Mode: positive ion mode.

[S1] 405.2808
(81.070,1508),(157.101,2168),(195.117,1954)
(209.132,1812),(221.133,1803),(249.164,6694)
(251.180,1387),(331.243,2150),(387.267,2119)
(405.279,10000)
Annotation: Fragments with one fitting formula: 157.101 C12H13+, 81.070 C6H9+. RT 292 s.

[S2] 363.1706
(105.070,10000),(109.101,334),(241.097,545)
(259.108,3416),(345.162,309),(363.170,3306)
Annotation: Best ion formula, uncertain: C22H23N2O3+. Estimated probability 0.78. RT 294 s.
Peak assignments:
  m/z 105.070 C8H9+
  m/z 241.097 C14H13N2O2+
  m/z 259.108 C14H15N2O3+
  m/z 363.170 C22H23N2O3+ precursor

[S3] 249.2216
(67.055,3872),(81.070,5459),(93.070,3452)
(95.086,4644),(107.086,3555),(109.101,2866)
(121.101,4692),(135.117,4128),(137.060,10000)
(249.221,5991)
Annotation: Ion formula C17H29O+; adduct and structure open. Estimated probability 1.00. RT 313 s.
Peak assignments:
  m/z 67.055 C5H7+
  m/z 81.070 C6H9+
  m/z 93.070 C7H9+
  m/z 95.086 C7H11+
  m/z 107.086 C8H11+
  m/z 109.101 C8H13+
  m/z 135.117 C10H15+
  m/z 249.221 C17H29O+ precursor

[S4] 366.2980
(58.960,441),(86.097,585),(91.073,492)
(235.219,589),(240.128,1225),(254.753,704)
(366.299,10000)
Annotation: Best ion formula, uncertain: C20H41NNaO3+. Another ion of the same compound would help confirm this. RT 370 s.

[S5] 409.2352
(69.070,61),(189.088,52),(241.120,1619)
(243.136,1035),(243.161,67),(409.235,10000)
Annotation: Best ion formula, uncertain: C24H34NaO4+. Estimated probability 0.81. RT 478 s.
Peak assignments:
  m/z 241.120 C14H18NaO2+
  m/z 243.136 C14H20NaO2+
  m/z 409.235 C24H34NaO4+ precursor

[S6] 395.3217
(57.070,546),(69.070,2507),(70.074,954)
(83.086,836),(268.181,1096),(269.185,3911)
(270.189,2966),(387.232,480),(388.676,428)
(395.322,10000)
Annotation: Best ion formula, uncertain: C28H41O+. What was isolated is the M+2 isotope of that ion. RT 583 s.

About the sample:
Source given for the study: environmental samples
Mass spectrometer: Q Exactive
Study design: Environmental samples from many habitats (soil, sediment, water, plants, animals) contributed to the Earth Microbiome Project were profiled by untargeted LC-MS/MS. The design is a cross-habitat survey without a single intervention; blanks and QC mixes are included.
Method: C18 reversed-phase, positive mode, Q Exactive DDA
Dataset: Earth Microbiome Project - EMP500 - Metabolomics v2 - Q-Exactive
